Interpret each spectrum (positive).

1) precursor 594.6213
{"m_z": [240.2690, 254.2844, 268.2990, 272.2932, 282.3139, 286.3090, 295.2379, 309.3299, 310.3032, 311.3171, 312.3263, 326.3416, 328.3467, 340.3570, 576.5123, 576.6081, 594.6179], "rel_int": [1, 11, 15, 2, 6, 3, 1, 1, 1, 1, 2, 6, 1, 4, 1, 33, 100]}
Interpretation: Best ion formula, uncertain: C39H80NO2+. (p = 0.75). tR 515 s.
Chance of each structure for C39H79NO2 [M+H]+: CCCCCCCCCCCCCCCCCCCCCC(=O)NC(C)C(O)CCCCCCCCCCCCCC (in silico) 0.07 | CCCCCCCCCCCCCCCCCCCCCC(=O)NCC(O)CCCCCCCCCCCCCCC (in silico) 0.06 | CCCCCCCCCCCCCCCCCCCC(=O)NC(CC)C(O)CCCCCCCCCCCCCCC (in silico) 0.03 | something else 0.84
Peak formulas, by exact mass: 254.2844 C17H36N+ | 268.2990 C18H38N+ | 312.3263 C20H42NO+ | 326.3416 C21H44NO+ | 340.3570 C22H46NO+ | 576.6081 C39H78NO+ (loss of H2O) | 594.6179 C39H80NO2+ (precursor)

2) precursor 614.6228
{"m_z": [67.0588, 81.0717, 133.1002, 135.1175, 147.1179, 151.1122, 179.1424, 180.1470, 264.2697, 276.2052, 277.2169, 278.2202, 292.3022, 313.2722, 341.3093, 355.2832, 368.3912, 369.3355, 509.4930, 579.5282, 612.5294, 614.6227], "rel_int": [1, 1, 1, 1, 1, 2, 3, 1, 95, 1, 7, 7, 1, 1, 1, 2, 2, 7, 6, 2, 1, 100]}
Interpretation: Best ion formula, uncertain: C42H80NO+. This ion alone may not settle the call. (p = 0.74). tR 531 s.
Peak formulas, by exact mass: 264.2697 C18H34N+ | 614.6227 C42H80NO+ (precursor)

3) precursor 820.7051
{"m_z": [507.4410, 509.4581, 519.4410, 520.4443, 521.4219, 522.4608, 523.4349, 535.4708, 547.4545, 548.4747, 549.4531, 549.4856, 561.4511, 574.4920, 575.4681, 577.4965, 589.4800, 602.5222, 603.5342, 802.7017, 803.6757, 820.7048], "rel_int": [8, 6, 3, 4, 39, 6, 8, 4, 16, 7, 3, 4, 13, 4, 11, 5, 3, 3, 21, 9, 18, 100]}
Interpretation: Best ion formula, uncertain: C50H94NO7+. tR 521 s.
Peak formulas, by exact mass: 507.4410 C32H59O4+ | 509.4581 C32H61O4+ | 519.4410 C33H59O4+ | 521.4219 C32H57O5+ | 523.4349 C32H59O5+ | 535.4708 C34H63O4+ | 549.4531 C34H61O5+ | 561.4511 C35H61O5+ | 575.4681 C36H63O5+ | 603.5342 C39H71O4+ | 803.6757 C50H91O7+ (loss of NH3) | 820.7048 C50H94NO7+ (precursor)

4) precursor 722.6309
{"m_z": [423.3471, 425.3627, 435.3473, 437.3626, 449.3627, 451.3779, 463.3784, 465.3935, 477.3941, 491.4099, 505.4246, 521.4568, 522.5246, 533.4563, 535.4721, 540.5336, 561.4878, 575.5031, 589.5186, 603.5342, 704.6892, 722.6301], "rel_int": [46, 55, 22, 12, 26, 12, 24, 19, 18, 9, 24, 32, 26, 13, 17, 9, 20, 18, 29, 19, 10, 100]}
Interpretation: Best ion formula, uncertain: C44H84NO6+. Likely class: Glycerolipids. (p = 0.86). tR 541 s.
Peak formulas, by exact mass: 423.3471 C26H47O4+ | 425.3627 C26H49O4+ | 435.3473 C27H47O4+ | 437.3626 C27H49O4+ | 449.3627 C28H49O4+ | 451.3779 C28H51O4+ | 463.3784 C29H51O4+ | 465.3935 C29H53O4+ | 477.3941 C30H53O4+ | 491.4099 C31H55O4+ | 505.4246 C32H57O4+ | 521.4568 C33H61O4+ | 522.5246 C34H68NO2+ | 533.4563 C34H61O4+ | 535.4721 C34H63O4+ | 540.5336 C34H70NO3+ | 561.4878 C36H65O4+ | 575.5031 C37H67O4+ | 589.5186 C38H69O4+ | 603.5342 C39H71O4+ | 722.6301 C44H84NO6+ (precursor)

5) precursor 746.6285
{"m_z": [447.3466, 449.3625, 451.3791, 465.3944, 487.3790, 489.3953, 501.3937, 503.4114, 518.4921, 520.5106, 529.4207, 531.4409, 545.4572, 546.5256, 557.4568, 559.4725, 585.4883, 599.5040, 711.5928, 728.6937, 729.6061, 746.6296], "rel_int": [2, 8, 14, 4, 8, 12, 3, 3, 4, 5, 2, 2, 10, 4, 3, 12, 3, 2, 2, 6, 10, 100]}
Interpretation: Best ion formula, uncertain: C46H84NO6+. Likely class: Glycerolipids. (p = 0.86). tR 529 s.
Peak formulas, by exact mass: 447.3466 C28H47O4+ | 449.3625 C28H49O4+ | 451.3791 C28H51O4+ | 465.3944 C29H53O4+ | 487.3790 C31H51O4+ | 489.3953 C31H53O4+ | 501.3937 C32H53O4+ | 503.4114 C32H55O4+ | 518.4921 C34H64NO2+ | 520.5106 C34H66NO2+ | 531.4409 C34H59O4+ | 545.4572 C35H61O4+ | 546.5256 C36H68NO2+ | 557.4568 C36H61O4+ | 559.4725 C36H63O4+ | 585.4883 C38H65O4+ | 599.5040 C39H67O4+ | 711.5928 C46H79O5+ (loss of H2O + NH3) | 729.6061 C46H81O6+ (loss of NH3) | 746.6296 C46H84NO6+ (precursor)

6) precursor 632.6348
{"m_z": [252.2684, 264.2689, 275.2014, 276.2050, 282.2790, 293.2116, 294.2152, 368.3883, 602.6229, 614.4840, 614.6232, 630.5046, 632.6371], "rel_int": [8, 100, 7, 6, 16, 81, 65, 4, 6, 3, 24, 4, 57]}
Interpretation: Best ion formula, uncertain: C42H82NO2+. A better scan would help confirm this. tR 533 s.

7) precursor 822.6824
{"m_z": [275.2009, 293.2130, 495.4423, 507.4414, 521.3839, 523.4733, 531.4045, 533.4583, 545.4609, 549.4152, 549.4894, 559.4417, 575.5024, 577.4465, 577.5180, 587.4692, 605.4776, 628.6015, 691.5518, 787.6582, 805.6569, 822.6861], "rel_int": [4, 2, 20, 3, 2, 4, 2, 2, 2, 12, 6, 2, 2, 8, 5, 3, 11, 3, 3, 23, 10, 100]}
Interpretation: Ion formula C49H92NO8+; adduct and structure open. Likely class: Glycerolipids. (p = 0.98). tR 511 s.
Peak formulas, by exact mass: 275.2009 C18H27O2+ | 293.2130 C18H29O3+ | 495.4423 C31H59O4+ | 507.4414 C32H59O4+ | 521.3839 C31H53O6+ | 523.4733 C33H63O4+ | 533.4583 C34H61O4+ | 545.4609 C35H61O4+ | 549.4152 C33H57O6+ | 549.4894 C35H65O4+ | 575.5024 C37H67O4+ | 577.4465 C35H61O6+ | 577.5180 C37H69O4+ | 605.4776 C37H65O6+ | 691.5518 C42H75O7+ | 805.6569 C49H89O8+ (loss of NH3) | 822.6861 C49H92NO8+ (precursor)

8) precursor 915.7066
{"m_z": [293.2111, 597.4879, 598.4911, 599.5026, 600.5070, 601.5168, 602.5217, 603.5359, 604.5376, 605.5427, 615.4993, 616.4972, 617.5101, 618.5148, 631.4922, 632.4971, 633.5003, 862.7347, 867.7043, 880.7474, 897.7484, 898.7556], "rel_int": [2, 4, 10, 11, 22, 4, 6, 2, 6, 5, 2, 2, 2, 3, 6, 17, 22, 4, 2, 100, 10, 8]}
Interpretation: Ion formula C57H96NaO7+; adduct and structure open. This ion alone may not settle the call. tR 534 s.

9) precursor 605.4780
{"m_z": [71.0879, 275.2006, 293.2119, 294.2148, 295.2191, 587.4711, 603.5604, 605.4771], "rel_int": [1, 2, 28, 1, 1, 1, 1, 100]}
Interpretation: Best ion formula, uncertain: C37H65O6+. (p = 0.75). tR 513 s.
Peak formulas, by exact mass: 275.2006 C18H27O2+ | 293.2119 C18H29O3+ | 605.4771 C37H65O6+ (precursor)

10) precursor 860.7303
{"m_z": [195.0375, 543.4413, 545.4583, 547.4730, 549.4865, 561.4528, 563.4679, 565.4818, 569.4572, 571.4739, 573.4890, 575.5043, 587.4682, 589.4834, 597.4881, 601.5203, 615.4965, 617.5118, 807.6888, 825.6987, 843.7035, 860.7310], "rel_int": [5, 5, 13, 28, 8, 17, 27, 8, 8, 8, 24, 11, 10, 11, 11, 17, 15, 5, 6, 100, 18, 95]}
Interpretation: Best ion formula, uncertain: C53H98NO7+. tR 519 s.
Peak formulas, by exact mass: 543.4413 C35H59O4+ | 545.4583 C35H61O4+ | 547.4730 C35H63O4+ | 549.4865 C35H65O4+ | 561.4528 C35H61O5+ | 563.4679 C35H63O5+ | 565.4818 C35H65O5+ | 571.4739 C37H63O4+ | 573.4890 C37H65O4+ | 575.5043 C37H67O4+ | 587.4682 C37H63O5+ | 589.4834 C37H65O5+ | 601.5203 C39H69O4+ | 615.4965 C39H67O5+ | 807.6888 C53H91O5+ (loss of 2 H2O + NH3) | 825.6987 C53H93O6+ (loss of H2O + NH3) | 860.7310 C53H98NO7+ (precursor)

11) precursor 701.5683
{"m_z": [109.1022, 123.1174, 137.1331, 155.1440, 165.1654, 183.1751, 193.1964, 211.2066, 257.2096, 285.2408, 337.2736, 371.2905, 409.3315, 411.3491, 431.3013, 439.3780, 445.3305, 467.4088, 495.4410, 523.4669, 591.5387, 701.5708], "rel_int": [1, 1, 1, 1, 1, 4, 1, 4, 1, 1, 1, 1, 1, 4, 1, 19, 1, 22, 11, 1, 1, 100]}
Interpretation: Best ion formula, uncertain: C42H78NaO6+. tR 538 s.
Peak formulas, by exact mass: 123.1174 C9H15+ | 155.1440 C10H19O+ | 183.1751 C12H23O+ | 211.2066 C14H27O+ | 411.3491 C25H47O4+ | 445.3305 C26H46NaO4+ | 701.5708 C42H78NaO6+ (precursor)

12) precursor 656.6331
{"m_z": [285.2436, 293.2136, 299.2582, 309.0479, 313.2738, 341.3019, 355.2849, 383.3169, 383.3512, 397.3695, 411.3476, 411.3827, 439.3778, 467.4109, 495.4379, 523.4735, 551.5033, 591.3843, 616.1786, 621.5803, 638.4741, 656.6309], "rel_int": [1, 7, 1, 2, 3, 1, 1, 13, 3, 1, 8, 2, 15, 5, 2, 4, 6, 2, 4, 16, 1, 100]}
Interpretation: Ion formula C42H83NNaO2+; adduct and structure open. This ion alone may not settle the call. tR 538 s.

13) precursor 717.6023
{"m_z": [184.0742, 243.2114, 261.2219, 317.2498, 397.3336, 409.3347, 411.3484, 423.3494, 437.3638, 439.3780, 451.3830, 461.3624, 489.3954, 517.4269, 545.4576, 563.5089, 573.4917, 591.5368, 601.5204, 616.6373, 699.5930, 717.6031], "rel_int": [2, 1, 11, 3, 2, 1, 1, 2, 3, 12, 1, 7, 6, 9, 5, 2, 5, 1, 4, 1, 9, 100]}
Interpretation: Best ion formula, uncertain: C45H81O6+. (p = 0.84). tR 535 s.
Peak formulas, by exact mass: 184.0742 C9H12O4+• | 243.2114 C18H27+ | 261.2219 C18H29O+ | 317.2498 C21H33O2+ | 397.3336 C24H45O4+ | 409.3347 C25H45O4+ | 411.3484 C25H47O4+ | 423.3494 C26H47O4+ | 437.3638 C27H49O4+ | 439.3780 C27H51O4+ | 461.3624 C29H49O4+ | 489.3954 C31H53O4+ | 517.4269 C33H57O4+ | 545.4576 C35H61O4+ | 573.4917 C37H65O4+ | 591.5368 C38H71O4+ | 601.5204 C39H69O4+ | 699.5930 C45H79O5+ (loss of H2O) | 717.6031 C45H81O6+ (precursor)

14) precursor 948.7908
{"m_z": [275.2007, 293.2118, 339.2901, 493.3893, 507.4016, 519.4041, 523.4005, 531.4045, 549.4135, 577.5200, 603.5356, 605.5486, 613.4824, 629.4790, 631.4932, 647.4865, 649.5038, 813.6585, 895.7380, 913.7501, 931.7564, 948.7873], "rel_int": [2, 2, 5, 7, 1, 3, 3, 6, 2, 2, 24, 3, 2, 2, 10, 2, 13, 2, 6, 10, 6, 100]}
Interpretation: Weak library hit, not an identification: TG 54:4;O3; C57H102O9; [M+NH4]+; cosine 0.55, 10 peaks. No formula scored well. tR 516 s.

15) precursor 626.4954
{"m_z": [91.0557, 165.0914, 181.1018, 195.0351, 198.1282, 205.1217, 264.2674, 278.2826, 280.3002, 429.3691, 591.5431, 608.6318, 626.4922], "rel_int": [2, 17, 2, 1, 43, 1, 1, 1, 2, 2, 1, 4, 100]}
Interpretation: Best ion formula, uncertain: C43H64NO2+. (p = 0.63). tR 515 s.
Chance of each structure for C43H63NO2 [M+H]+: Cc1c(C)c2c(c(CN(Cc3ccccc3)Cc3ccccc3)c1O)CCC(C)(CCCC(C)CCCC(C)CCCC(C)C)O2 (in silico) 0.20 | something else 0.80
Peak formulas, by exact mass: 165.0914 C10H13O2+ | 198.1282 C14H16N+ | 626.4922 C43H64NO2+ (precursor)

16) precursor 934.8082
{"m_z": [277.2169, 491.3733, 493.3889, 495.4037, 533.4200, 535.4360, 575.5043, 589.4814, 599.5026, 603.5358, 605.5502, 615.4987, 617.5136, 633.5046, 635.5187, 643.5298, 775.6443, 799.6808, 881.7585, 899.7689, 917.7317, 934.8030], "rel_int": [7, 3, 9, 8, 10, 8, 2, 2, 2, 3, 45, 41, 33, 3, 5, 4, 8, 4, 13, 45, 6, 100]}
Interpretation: Best ion formula, uncertain: C57H108NO8+. tR 547 s.
Peak formulas, by exact mass: 277.2169 C18H29O2+ | 491.3733 C30H51O5+ | 493.3889 C30H53O5+ | 495.4037 C30H55O5+ | 533.4200 C33H57O5+ | 535.4360 C33H59O5+ | 575.5043 C37H67O4+ | 589.4814 C37H65O5+ | 603.5358 C39H71O4+ | 605.5502 C39H73O4+ | 617.5136 C39H69O5+ | 775.6443 C48H87O7+ | 881.7585 C57H101O6+ (loss of 2 H2O + NH3) | 899.7689 C57H103O7+ (loss of H2O + NH3) | 934.8030 C57H108NO8+ (precursor)

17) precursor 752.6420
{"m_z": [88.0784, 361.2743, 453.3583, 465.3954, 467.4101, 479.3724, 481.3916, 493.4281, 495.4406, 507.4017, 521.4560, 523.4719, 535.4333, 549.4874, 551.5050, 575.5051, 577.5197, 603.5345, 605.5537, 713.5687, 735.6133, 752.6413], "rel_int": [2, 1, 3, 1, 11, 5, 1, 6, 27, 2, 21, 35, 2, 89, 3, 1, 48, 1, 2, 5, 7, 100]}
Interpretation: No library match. Tentative formulas, best first: C45H86NO7+, score 0.70. Assuming C45H86NO7+: peaks explained: 735.6133 C45H83O7+, 577.5197 C37H69O4+, 549.4874 C35H65O4+, 523.4719 C33H63O4+, 521.4560 C33H61O4+, 495.4406 C31H59O4+, 493.4281 C31H57O4+, 479.3724 C29H51O5+, 467.4101 C29H55O4+. tR 526 s.

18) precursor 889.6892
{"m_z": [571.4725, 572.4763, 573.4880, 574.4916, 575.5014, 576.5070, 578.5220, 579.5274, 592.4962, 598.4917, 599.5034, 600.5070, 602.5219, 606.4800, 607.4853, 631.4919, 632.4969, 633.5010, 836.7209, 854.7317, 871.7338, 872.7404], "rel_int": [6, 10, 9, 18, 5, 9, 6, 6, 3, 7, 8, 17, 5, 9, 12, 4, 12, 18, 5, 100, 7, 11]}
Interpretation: Ion formula C55H94NaO7+; adduct and structure open. This ion alone may not settle the call. tR 532 s.

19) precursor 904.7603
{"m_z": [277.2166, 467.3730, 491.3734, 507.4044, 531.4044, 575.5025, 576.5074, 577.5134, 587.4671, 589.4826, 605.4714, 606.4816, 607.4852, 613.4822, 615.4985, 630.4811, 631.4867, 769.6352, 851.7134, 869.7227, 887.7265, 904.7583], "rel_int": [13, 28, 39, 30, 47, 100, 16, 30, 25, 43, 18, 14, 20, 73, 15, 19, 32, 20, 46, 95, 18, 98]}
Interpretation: Best ion formula, uncertain: C55H102NO8+. tR 514 s.
Peak formulas, by exact mass: 277.2166 C18H29O2+ | 467.3730 C28H51O5+ | 491.3734 C30H51O5+ | 507.4044 C31H55O5+ | 531.4044 C33H55O5+ | 575.5025 C37H67O4+ | 587.4671 C37H63O5+ | 589.4826 C37H65O5+ | 607.4852 C36H65NO6+• | 615.4985 C39H67O5+ | 851.7134 C55H95O6+ (loss of 2 H2O + NH3) | 869.7227 C55H97O7+ (loss of H2O + NH3) | 904.7583 C55H102NO8+ (precursor)

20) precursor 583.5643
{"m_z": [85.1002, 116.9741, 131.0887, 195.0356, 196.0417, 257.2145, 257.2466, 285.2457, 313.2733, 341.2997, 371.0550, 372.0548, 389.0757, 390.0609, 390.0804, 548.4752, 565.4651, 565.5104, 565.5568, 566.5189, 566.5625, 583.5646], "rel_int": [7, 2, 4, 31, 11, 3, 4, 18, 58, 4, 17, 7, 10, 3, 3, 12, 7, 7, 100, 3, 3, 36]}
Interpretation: Best ion formula, uncertain: C37H75O4+. Likely class: Glycerolipids. (p = 0.80). tR 528 s.
Peak formulas, by exact mass: 313.2733 C19H37O3+ | 565.5568 C37H73O3+ (loss of H2O) | 583.5646 C37H75O4+ (precursor)

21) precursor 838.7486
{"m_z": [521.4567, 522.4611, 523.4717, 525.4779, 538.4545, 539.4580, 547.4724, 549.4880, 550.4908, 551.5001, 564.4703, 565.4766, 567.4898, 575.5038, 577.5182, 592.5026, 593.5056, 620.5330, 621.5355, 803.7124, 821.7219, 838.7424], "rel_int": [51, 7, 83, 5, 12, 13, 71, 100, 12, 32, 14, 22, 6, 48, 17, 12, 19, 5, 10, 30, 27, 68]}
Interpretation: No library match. No formula scored well. Mass differences fit NH3 to 821.7219, H2O + NH3 to 803.7124. tR 542 s.

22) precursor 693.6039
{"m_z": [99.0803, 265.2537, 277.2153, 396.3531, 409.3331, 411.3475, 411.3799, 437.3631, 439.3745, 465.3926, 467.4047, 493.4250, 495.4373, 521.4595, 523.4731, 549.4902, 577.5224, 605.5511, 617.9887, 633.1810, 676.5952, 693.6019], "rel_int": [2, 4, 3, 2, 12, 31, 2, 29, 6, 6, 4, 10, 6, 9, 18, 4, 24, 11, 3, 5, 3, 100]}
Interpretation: Ion C43H81O6+, likely [M+H]+ of C43H80O6; structure open. Likely class: Glycerolipids. (p = 0.94). tR 549 s.
Peak formulas, by exact mass: 99.0803 C6H11O+ | 265.2537 C18H33O+ | 277.2153 C18H29O2+ | 409.3331 C25H45O4+ | 411.3475 C25H47O4+ | 437.3631 C27H49O4+ | 465.3926 C29H53O4+ | 493.4250 C31H57O4+ | 521.4595 C33H61O4+ | 523.4731 C33H63O4+ | 549.4902 C35H65O4+ | 577.5224 C37H69O4+ | 605.5511 C39H73O4+ (loss of C4H8O2) | 693.6019 C43H81O6+ (precursor)

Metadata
Sample origin: Homo sapiens
Material: white subcutaneous adipose tissue
Method: QTOF positive mode
Data set: Metabolomics Workbench ST000662 - GNPS - Lipidomics of hormone-sensitive lipase variants
Keywords: Metabolomics Workbench, ST000662, MS analysis
